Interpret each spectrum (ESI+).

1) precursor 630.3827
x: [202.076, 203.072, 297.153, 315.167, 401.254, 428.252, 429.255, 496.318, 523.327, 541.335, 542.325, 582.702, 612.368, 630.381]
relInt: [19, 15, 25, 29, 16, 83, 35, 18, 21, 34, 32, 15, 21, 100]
ann: ["C16H10+•", null, null, "C13H23N4O5+", "C21H37O7+", "C19H34N5O6+", null, null, "C25H43N6O6+", "C25H45N6O7+ (C3H7NO2 lost)", null, null, "C28H50N7O8+ (H2O lost)", "C28H52N7O9+ precursor"]
Ion formula probably C28H52N7O9+. RT 3.6 min.

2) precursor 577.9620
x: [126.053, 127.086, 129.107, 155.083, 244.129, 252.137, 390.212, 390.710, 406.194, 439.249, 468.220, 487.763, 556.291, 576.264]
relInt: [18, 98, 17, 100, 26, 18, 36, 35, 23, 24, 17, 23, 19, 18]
No annotation. RT 2.8 min.

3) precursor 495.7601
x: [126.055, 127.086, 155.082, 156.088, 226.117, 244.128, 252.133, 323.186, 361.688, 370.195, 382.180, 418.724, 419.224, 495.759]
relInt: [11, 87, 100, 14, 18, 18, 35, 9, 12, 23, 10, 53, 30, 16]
By mass alone: 126.055 C6H8NO2+. RT 2.6 min.

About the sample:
Source given for the study: Pseudomonas aeruginosa group
Acquired on: maXis
Sample: material: sputum (uncultured); health: cystic fibrosis
Study: WinCF pH Experiments
Repository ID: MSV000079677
